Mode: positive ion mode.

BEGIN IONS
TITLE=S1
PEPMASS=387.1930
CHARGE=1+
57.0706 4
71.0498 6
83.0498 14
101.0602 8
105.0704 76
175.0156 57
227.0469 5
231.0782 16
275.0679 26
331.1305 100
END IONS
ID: Precursor loses C4H8 to 331.1305. Small ions: 105.0704 C8H9+, 101.0602 C5H9O2+, 83.0498 C5H7O+, 71.0498 C4H7O+. Retention time: 33 s. CE 30.

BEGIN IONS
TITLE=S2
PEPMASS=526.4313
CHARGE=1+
57.0707 20 C4H9+
71.0863 22 C5H11+
73.0655 3
85.1018 17 C6H13+
89.0603 100
99.1173 4
133.0861 64
177.1122 13
227.2007 8 C14H27O2+
END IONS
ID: Tentatively CCCCCCCCCCCCCOCCOCCOCCOCCOCCOCCOCCO or a related isomer (C27H56O8, [M+NH4]+). Estimated probability 0.69. Retention time: 33 s. CE 30.
Chance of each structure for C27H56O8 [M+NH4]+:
- CCCCCCCCCCCCCOCCOCCOCCOCCOCCOCCOCCO (69%)
- CC(C)CCCCCCCCCCOCCOCCOCCOCCOCCOCCOCCO (4%)
- other (27%)

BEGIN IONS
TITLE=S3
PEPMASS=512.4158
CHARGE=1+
57.0707 22 C4H9+
71.0863 22 C5H11+
73.0655 5 C4H9O+
85.1018 20 C6H13+
87.0447 3
89.0604 100 C4H9O2+
99.1174 4 C7H15+
117.0914 4
133.0862 47 C6H13O3+
177.1124 9 C8H17O4+
END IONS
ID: Tentatively Dodecylheptaglycol, CCCCCCCCCCCCOCCOCCOCCOCCOCCOCCOCCO or a related isomer (C26H54O8, [M+NH4]+). Estimated probability 0.54. Retention time: 34 s. CE 30.
Chance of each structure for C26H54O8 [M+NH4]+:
- Dodecylheptaglycol, CCCCCCCCCCCCOCCOCCOCCOCCOCCOCCOCCO (54%)
- other (46%)

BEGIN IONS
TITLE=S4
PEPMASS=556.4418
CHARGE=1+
57.0706 21 C4H9+
71.0862 21 C5H11+
73.0655 7 C4H9O+
85.1018 18 C6H13+
87.0447 4 C4H7O2+
89.0603 100 C4H9O2+
99.1173 4 C7H15+
117.0913 4 C6H13O2+
133.0861 44 C6H13O3+
177.1122 9 C8H17O4+
END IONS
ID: Likely Octaethylene glycol monododecyl ether, CCCCCCCCCCCCOCCOCCOCCOCCOCCOCCOCCOCCO or a close isomer (C28H58O9, [M+NH4]+). Estimated probability 0.74. Retention time: 34 s. CE 30.
Chance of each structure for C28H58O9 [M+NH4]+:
- Octaethylene glycol monododecyl ether, CCCCCCCCCCCCOCCOCCOCCOCCOCCOCCOCCOCCO (74%)
- other (26%)

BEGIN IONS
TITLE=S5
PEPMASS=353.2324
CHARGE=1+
57.0706 21 C4H9+
59.0499 21 C3H7O+
67.0550 24 C5H7+
69.0706 22 C5H9+
81.0705 57 C6H9+
83.0862 21 C6H11+
95.0861 63 C7H11+
96.0894 19
109.1016 45 C8H13+
121.1014 23 C9H13+
123.1171 32 C9H15+
135.1170 21 C10H15+
307.2090 100
336.2983 24
END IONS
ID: Ion formula probably C20H33O5+. Estimated probability 0.54. The spectrum may be mixed. Retention time: 35 s. CE 30.

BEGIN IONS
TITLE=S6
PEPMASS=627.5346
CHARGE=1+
57.0707 92 C4H9+
67.0550 59 C5H7+
71.0863 88 C5H11+
79.0549 36 C6H7+
81.0706 82 C6H9+
85.1018 67 C6H13+
91.0549 71 C7H7+
93.0705 42 C7H9+
95.0861 100 C7H11+
105.0704 46 C8H9+
109.1016 51 C8H13+
119.0859 63 C9H11+
133.1014 43 C10H13+
341.3051 85
END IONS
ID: Ion formula probably C41H71O4+. Estimated probability 0.51. Retention time: 36 s. CE 30.

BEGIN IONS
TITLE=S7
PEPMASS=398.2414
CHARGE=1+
119.0858 1 C9H11+
120.0892 1
398.2417 100 C21H33N3NaO3+ precursor
END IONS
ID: Likely CC(C)(C)C(=O)Nc1cc(NC(=O)C(C)(C)C)cc(NC(=O)C(C)(C)C)c1 (C21H33N3O3, [M+Na]+). Another ion of the same compound would help confirm this. Estimated probability 0.72. Retention time: 36 s. CE 30.

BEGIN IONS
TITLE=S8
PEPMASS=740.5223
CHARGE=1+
57.0707 36 C4H9+
67.0550 30 C5H7+
71.0863 33 C5H11+
81.0706 48 C6H9+
83.0862 20 C6H11+
85.1018 24 C6H13+
91.0548 26 C7H7+
95.0861 62 C7H11+
109.1016 27 C8H13+
119.0858 27 C9H11+
123.1172 20 C9H15+
133.1014 22 C10H13+
313.2739 100
599.5036 29
END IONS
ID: Composition C41H75NO8P+; not identified further. Estimated probability 1.00. Retention time: 37 s. CE 30.

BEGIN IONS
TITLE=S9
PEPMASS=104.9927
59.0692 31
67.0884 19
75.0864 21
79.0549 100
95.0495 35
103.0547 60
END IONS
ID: No confident match or formula. Retention time: 38 s. CE 30.

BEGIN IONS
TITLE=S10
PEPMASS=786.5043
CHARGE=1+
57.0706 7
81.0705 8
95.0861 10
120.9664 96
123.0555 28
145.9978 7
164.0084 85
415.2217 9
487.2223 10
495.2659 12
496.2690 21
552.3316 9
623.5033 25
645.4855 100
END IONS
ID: Ion formula probably C43H74NNaO8P+. Retention time: 38 s. CE 30.

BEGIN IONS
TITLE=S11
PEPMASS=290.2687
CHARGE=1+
56.0502 3 C3H6N+
57.0706 2 C4H9+
58.0658 3 C3H8N+
71.0862 1
74.0607 6 C3H8NO+
86.0606 1
88.0762 2 C4H10NO+
118.0866 3 C5H12NO2+
122.0814 10 C4H12NO3+
228.2323 2 C14H30NO+ (C2H6O2 lost)
242.2478 42 C15H32NO+ (CH4O2 lost)
272.2582 3
290.2690 100 C16H36NO3+ precursor
END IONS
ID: Tentatively N,N-bis(2-hydroxyethyl)dodecan-1-amine oxide, CCCCCCCCCCCC[N+]([O-])(CCO)CCO or a related isomer (C16H35NO3, [M+H]+). Class: Organonitrogen compounds. Estimated probability 0.51. Retention time: 39 s. CE 30.
Chance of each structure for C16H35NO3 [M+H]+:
- N,N-bis(2-hydroxyethyl)dodecan-1-amine oxide, CCCCCCCCCCCC[N+]([O-])(CCO)CCO (31%)
- other (69%)

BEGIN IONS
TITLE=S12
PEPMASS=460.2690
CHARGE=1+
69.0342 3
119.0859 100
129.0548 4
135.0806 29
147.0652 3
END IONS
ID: Ranked ion formulas (unconfirmed): C26H38NO6+, score 0.89. If C26H38NO6+: fragment formulas: 135.0806 C9H11O+, 129.0548 C6H9O3+, 119.0859 C9H11+. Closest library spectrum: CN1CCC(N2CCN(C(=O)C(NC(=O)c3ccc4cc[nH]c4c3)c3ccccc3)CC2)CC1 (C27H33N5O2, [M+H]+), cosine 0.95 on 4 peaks; too weak to name it. Retention time: 39 s. CE 30.

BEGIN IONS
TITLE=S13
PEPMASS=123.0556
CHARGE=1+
78.0345 3 C5H4N+ (CH3NO lost)
80.0501 19 C5H6N+ (HNCO lost)
96.0449 3 C5H6NO+ (HCN lost)
106.0292 2 C6H4NO+ (NH3 lost)
123.0556 100 C6H7N2O+ precursor
END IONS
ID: Likely Nicotinamide, NC(=O)c1cccnc1 or a close isomer (C6H6N2O, [M+H]+). Estimated probability 0.73. Retention time: 41 s. CE 30.
Chance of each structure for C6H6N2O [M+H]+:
- Nicotinamide, NC(=O)c1cccnc1 (22%)
- other (78%)

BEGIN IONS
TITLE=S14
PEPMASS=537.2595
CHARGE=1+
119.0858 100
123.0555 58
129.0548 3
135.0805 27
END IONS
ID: Ranked ion formulas (unconfirmed): C30H37N2O7+, score 0.80. If C30H37N2O7+: fragment formulas: 135.0805 C9H11O+, 123.0555 C6H7N2O+, 119.0858 C9H11+. Retention time: 41 s. CE 30.

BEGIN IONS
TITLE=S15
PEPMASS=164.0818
123.0557 100 C6H7N2O+ (C2H3N lost)
END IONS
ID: Composition C8H10N3O+; not identified further. A better scan would help confirm this. Estimated probability 0.96. Retention time: 48 s. CE 30.

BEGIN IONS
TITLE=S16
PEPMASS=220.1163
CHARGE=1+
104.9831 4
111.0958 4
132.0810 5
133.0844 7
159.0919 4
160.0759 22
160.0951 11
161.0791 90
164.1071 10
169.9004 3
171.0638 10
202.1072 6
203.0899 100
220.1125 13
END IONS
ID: Precursor loses NH3 to 203.0899, C2H4O2 to 160.0951. Retention time: 49 s. CE 30.

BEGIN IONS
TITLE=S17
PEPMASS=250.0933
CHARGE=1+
136.0620 100 C5H6N5+
250.0936 9 C10H12N5O3+ precursor
END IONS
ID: Composition C10H12N5O3+; not identified further. A better scan would help confirm this. Estimated probability 0.90. Retention time: 49 s. CE 30.
Chance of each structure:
- Adenosine, Nc1ncnc2c1ncn2C1OC(CO)C(O)C1O as [M+H-H2O]+ (30%)
- Nc1ncnc2c1ncn2C1OC(CO)C=C1O as [M+H]+ (5%)
- Nc1ncnc2c1ncn2C1C=C(O)C(CO)O1 as [M+H]+ (in silico) (3%)
- other (62%)

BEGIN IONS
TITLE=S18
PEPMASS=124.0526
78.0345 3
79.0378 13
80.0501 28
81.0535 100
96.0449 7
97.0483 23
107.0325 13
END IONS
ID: Small ions: 96.0449 C5H6NO+, 80.0501 C5H6N+. The spectrum may be mixed. Retention time: 52 s. CE 30.

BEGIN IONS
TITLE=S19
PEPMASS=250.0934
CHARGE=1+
136.0620 100 C5H6N5+
250.0936 10 C10H12N5O3+ precursor
END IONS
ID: Composition C10H12N5O3+; not identified further. A better scan would help confirm this. Estimated probability 0.90. Retention time: 53 s. CE 30.
Chance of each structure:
- Adenosine, Nc1ncnc2c1ncn2C1OC(CO)C(O)C1O as [M+H-H2O]+ (30%)
- Nc1ncnc2c1ncn2C1OC(CO)C=C1O as [M+H]+ (5%)
- Nc1ncnc2c1ncn2C1C=C(O)C(CO)O1 as [M+H]+ (in silico) (3%)
- other (62%)

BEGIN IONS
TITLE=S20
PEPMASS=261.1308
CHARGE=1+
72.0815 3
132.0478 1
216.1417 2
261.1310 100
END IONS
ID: Composition C10H22NaO6+; not identified further. Another ion of the same compound would help confirm this. Retention time: 54 s. CE 30.

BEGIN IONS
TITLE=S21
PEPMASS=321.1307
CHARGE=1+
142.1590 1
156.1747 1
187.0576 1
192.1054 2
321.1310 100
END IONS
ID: Composition C15H22NaO6+; not identified further. Another ion of the same compound would help confirm this. Retention time: 55 s. CE 30.

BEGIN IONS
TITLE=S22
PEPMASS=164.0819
123.0556 100 C6H7N2O+ (C2H3N lost)
END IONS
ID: Composition C8H10N3O+; not identified further. A better scan would help confirm this. Estimated probability 0.96. Retention time: 55 s. CE 30.

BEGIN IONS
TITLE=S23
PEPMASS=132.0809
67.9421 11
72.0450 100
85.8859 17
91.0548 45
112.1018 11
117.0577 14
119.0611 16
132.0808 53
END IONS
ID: Ion formula probably C9H10N+. Retention time: 57 s. CE 30.

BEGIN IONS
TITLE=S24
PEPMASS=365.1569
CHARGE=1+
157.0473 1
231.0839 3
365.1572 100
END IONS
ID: Ion formula probably C14H30KO8+. Another ion of the same compound would help confirm this. Retention time: 58 s. CE 30.

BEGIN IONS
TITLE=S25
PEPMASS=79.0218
61.0114 21 C2H5S+ (H2O lost)
62.0192 6
62.9906 3 CH3OS+ (CH4 lost)
63.9985 53
79.0219 100 C2H7OS+ precursor
END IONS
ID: Ion formula probably C2H7OS+. Estimated probability 0.90. Retention time: 60 s. CE 30.
Chance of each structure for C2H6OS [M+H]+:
- Dimethyl sulfoxide, C[S+](C)[O-] (41%)
- 2-Mercaptoethanol, OCCS (4%)
- other (55%)

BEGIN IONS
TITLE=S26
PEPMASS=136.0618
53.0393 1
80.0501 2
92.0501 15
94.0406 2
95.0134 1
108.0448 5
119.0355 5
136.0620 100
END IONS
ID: Composition C5H6N5+; not identified further. Retention time: 65 s. CE 30.

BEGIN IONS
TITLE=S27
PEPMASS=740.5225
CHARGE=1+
57.0706 33 C4H9+
67.0549 28 C5H7+
71.0862 29 C5H11+
81.0705 40 C6H9+
83.0862 22 C6H11+
85.1018 23 C6H13+
91.0548 25 C7H7+
93.0704 20 C7H9+
95.0861 50 C7H11+
109.1016 30 C8H13+
119.0858 28 C9H11+
133.1013 21 C10H13+
313.2737 100
599.5031 29
END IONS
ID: Composition C41H75NO8P+; not identified further. Class: Glycerophospholipids. Estimated probability 1.00. Retention time: 65 s. CE 30.

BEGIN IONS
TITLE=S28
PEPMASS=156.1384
58.0659 100 C3H8N+ (C6H10O lost)
83.0498 8 C5H7O+ (C4H11N lost)
156.1384 48 C9H18NO+ precursor
END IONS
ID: Likely Triacetonamine, CC1(C)CC(=O)CC(C)(C)N1 (C9H17NO, [M+H]+). Class: Piperidines. Estimated probability 0.86. Retention time: 66 s. CE 30.
Chance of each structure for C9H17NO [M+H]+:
- Triacetonamine, CC1(C)CC(=O)CC(C)(C)N1 (86%)
- other (14%)

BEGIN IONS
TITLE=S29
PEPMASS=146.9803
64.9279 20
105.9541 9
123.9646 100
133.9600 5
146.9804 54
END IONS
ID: Reads as magnesium adduct ion (MgC2H4N2O2Cl+). Estimated probability 0.69. Retention time: 67 s. CE 30.

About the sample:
Sample origin: Mus musculus
Acquired on: Thermo Q Exactive HF-X Orbitrap
Extract: acetonitrile/methanol/water 4/4/2
Material: Liver
Treatment: fasting 18 h
Genotype: hepatic Pptc7 knockout
Method: HILIC positive mode
Sample: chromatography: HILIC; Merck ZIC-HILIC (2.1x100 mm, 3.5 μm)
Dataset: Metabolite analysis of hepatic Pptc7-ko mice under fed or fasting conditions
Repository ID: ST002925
